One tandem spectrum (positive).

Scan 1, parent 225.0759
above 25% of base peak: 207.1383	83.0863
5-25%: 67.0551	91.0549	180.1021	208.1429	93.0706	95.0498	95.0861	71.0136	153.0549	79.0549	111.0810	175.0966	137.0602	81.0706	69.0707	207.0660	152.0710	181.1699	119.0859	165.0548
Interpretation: The ion is C11H13O5+. RT = 717 s

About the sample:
Organism: Cyrtopodium glutiniferum
MS platform: Q Exactive Plus
Preparation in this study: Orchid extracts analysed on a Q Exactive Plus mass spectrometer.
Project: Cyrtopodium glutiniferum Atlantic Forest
